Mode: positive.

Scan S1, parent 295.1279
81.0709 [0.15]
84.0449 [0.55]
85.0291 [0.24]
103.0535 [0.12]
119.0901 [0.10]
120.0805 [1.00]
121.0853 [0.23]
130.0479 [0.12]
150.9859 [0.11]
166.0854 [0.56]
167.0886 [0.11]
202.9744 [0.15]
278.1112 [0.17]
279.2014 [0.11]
[M+H]+ of C14H18N2O5; best candidate, uncertain: Glutamylphenylalanine, NC(CCC(=O)NC(Cc1ccccc1)C(=O)O)C(=O)O. Class: Carboxylic acids and derivatives. Confidence 0.59. Retention time: 2.1 min.
Peaks:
166.0854 = C9H12NO2+ loss of C5H7NO3
120.0805 = C8H10N+ loss of C6H9NO5
103.0535 = C8H7+ loss of C6H12N2O5
85.0291 = C4H5O2+
84.0449 = C4H6NO+
Chance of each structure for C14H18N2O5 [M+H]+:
Glutamylphenylalanine, NC(CCC(=O)NC(Cc1ccccc1)C(=O)O)C(=O)O 59%
4-amino-4-[(1-carboxy-2-phenylethyl)carbamoyl]butanoic acid, NC(CCC(=O)O)C(=O)NC(Cc1ccccc1)C(=O)O 6%
something else 35%

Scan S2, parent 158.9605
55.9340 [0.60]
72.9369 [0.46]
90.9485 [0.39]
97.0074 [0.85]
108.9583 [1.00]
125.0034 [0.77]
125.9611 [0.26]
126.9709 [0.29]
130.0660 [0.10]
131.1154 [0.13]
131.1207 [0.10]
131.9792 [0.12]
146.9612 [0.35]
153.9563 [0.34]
Likely inorganic or metal-containing ion. Confidence 0.80. Retention time: 2.1 min.

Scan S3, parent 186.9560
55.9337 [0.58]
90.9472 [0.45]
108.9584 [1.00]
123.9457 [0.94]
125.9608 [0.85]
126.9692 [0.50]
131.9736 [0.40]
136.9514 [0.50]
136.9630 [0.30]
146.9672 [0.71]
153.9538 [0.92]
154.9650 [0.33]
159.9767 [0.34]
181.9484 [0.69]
Likely inorganic or metal-containing ion. Confidence 0.65. Retention time: 2.2 min.

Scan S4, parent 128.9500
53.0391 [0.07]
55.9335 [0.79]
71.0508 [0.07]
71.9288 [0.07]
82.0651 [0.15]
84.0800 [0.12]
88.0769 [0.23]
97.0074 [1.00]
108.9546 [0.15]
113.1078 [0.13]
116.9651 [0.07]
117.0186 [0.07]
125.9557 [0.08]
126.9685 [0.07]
Formula: undetermined. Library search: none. Retention time: 2.4 min.

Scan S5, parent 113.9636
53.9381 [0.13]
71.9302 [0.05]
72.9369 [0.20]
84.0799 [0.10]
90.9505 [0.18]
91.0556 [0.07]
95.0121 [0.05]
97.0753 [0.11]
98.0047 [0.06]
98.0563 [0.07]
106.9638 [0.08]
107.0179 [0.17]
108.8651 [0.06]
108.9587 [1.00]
Likely inorganic or metal-containing ion. Confidence 0.80. Retention time: 2.4 min.

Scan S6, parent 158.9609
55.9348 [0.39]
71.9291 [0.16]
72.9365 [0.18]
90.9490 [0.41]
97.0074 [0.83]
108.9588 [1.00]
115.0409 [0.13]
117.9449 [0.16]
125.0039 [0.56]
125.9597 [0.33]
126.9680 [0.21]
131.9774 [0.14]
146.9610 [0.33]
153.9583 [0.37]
Likely inorganic or metal-containing ion. Confidence 0.80. Retention time: 2.8 min.

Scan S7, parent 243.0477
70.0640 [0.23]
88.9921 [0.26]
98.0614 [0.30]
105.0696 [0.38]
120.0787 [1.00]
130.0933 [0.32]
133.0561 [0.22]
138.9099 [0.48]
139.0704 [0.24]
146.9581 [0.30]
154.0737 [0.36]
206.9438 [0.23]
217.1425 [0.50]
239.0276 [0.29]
Low-mass fragments fit 105.0696 C8H9+. Formula: undetermined. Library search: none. Retention time: 2.8 min.

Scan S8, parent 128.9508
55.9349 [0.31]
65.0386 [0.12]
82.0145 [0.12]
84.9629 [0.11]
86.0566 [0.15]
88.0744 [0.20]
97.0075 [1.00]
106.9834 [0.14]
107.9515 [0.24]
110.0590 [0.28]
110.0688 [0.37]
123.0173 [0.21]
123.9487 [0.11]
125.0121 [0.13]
Ion formula probably C2H3Cl2O2+. A better scan would help confirm this. Some main peaks are unassigned, so the spectrum may be mixed. Retention time: 2.9 min.

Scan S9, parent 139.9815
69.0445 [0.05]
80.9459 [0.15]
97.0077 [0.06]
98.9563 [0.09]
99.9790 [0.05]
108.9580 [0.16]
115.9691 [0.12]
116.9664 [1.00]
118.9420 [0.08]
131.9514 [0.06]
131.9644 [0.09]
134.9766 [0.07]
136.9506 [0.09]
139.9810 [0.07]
Likely inorganic or metal-containing ion. Confidence 0.65. Retention time: 2.9 min.

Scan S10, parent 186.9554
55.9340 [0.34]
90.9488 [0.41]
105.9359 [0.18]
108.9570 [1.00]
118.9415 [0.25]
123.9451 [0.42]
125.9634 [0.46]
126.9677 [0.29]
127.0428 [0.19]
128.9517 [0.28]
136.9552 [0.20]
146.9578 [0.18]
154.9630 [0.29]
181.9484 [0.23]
Likely inorganic or metal-containing ion. Confidence 0.65. Retention time: 3.0 min.

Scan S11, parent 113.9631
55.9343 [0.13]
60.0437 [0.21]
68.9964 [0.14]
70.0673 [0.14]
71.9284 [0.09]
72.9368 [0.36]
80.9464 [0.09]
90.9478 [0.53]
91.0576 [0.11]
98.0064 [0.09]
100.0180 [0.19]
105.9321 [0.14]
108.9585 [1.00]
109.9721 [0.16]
Likely inorganic or metal-containing ion. A better scan would help confirm this. Confidence 0.77. Retention time: 3.0 min.

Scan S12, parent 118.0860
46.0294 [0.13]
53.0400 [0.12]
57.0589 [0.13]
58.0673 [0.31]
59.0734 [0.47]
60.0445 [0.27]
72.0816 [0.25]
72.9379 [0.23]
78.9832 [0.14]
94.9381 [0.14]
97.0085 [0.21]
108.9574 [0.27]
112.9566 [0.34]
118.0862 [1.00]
Ion formula C5H12NO2+; adduct and structure open. Retention time: 3.0 min.

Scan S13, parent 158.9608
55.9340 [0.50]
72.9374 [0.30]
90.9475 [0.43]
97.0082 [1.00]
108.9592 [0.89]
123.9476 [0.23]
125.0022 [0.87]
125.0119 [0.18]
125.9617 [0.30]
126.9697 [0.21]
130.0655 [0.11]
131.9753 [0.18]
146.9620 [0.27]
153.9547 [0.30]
Likely inorganic or metal-containing ion. Confidence 0.80. Retention time: 3.1 min.

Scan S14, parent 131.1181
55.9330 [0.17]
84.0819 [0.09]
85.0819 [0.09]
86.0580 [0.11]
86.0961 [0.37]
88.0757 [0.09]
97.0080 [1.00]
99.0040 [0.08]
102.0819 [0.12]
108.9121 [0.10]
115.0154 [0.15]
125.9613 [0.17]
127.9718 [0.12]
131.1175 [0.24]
Ion formula probably C6H15N2O+. Some main peaks are unassigned, so the spectrum may be mixed. Retention time: 3.3 min.

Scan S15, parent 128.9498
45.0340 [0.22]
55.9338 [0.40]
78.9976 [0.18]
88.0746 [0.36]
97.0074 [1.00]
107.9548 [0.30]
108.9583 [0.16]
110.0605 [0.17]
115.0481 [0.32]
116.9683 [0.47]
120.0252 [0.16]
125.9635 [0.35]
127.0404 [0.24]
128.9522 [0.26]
Ion formula probably C2H3Cl2O2+. A better scan would help confirm this. Some main peaks are unassigned, so the spectrum may be mixed. Retention time: 3.3 min.

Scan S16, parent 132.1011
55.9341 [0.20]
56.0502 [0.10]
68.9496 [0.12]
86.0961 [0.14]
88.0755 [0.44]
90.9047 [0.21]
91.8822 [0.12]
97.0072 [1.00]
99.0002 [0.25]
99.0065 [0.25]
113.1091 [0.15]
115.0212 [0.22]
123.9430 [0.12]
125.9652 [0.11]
Ion formula probably C6H14NO2+. Some main peaks are unassigned, so the spectrum may be mixed. Retention time: 3.4 min.

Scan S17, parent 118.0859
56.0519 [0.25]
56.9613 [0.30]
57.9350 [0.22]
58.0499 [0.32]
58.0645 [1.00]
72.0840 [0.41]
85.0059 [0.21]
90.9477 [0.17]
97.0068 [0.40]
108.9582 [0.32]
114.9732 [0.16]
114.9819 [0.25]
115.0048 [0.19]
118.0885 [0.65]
Mass differences fit C2H4O2 to 58.0645. Low-mass fragments fit 58.0645 C3H8N+. Formula: undetermined. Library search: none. Retention time: 3.4 min.

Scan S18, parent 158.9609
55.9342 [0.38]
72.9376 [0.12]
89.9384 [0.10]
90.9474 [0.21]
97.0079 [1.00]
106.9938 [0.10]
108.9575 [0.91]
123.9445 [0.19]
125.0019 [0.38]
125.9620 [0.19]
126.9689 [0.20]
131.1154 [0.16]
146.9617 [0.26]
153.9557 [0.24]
Likely inorganic or metal-containing ion. Confidence 0.80. Retention time: 3.5 min.

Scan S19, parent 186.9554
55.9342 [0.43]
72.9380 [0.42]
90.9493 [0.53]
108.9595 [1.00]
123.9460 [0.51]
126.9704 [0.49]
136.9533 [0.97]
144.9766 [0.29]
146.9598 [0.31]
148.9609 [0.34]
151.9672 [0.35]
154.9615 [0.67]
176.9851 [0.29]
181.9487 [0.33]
Likely inorganic or metal-containing ion. Confidence 0.80. Retention time: 3.6 min.

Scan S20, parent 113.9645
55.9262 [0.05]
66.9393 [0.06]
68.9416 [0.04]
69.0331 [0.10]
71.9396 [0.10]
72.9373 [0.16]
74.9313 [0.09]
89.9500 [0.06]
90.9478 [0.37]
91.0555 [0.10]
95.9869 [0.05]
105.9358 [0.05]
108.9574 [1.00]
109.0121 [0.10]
Likely inorganic or metal-containing ion. Confidence 0.80. Retention time: 3.8 min.

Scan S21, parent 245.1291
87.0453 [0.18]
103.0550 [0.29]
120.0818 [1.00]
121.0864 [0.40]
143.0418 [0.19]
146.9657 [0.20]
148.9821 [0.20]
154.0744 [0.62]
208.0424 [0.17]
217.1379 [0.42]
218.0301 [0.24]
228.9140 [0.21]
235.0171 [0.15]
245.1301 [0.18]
Ion formula probably C14H17N2O2+. Some main peaks are unassigned, so the spectrum may be mixed. Retention time: 3.8 min.

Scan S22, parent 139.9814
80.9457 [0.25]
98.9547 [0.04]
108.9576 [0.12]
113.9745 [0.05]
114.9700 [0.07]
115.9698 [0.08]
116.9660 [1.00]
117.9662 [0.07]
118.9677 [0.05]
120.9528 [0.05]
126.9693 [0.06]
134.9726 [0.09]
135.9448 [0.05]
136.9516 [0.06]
Likely inorganic or metal-containing ion. Confidence 0.65. Retention time: 3.8 min.

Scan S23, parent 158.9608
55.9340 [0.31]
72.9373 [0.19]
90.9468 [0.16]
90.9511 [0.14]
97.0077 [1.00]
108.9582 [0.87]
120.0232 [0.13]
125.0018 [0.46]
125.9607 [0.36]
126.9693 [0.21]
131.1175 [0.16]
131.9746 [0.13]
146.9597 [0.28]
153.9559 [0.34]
Likely inorganic or metal-containing ion. Confidence 0.80. Retention time: 3.9 min.

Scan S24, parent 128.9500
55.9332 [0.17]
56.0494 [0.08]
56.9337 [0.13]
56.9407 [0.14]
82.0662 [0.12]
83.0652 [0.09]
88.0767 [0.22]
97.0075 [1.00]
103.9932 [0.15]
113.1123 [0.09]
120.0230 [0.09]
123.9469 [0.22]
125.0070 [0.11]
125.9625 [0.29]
Ion formula probably C2H3Cl2O2+. Some main peaks are unassigned, so the spectrum may be mixed. Retention time: 4.1 min.

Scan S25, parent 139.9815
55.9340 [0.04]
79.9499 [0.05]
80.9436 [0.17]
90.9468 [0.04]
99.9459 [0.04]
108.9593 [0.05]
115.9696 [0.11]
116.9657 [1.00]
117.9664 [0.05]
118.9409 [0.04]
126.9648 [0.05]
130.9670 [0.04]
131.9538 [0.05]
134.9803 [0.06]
Likely inorganic or metal-containing ion. Confidence 0.65. Retention time: 4.2 min.

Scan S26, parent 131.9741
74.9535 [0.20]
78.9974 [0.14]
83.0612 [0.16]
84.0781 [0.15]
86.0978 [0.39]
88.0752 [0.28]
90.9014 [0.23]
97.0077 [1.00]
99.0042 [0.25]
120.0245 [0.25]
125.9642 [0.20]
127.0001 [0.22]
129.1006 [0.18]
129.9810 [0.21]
Formula: undetermined. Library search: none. Retention time: 4.2 min.

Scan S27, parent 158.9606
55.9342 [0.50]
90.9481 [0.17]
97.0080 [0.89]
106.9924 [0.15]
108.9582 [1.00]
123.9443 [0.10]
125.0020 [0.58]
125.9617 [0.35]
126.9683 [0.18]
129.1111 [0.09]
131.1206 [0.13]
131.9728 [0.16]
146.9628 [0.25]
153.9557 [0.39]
Likely inorganic or metal-containing ion. Confidence 0.80. Retention time: 4.5 min.

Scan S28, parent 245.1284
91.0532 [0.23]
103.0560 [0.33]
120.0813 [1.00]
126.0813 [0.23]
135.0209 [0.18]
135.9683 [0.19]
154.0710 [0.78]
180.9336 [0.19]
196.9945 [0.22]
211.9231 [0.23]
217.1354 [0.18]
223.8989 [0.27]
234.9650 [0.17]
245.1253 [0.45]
Tentatively cyclo(L-Phe-D-Pro), O=C1NC(Cc2ccccc2)C(=O)N2CCCC12 or a related isomer (C14H16N2O2, [M+H]+). Some main peaks are unassigned, so the spectrum may be mixed. Retention time: 4.6 min.

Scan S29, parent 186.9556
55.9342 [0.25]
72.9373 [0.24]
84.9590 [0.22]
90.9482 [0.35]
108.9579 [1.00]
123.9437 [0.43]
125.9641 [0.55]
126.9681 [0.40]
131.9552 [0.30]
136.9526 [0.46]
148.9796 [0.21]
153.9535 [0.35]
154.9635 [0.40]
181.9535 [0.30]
Likely inorganic or metal-containing ion. Confidence 0.80. Retention time: 4.6 min.

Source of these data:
Organism or sample type: Dictyotales
MS platform: UHPLC-ESI-MS qTof
Study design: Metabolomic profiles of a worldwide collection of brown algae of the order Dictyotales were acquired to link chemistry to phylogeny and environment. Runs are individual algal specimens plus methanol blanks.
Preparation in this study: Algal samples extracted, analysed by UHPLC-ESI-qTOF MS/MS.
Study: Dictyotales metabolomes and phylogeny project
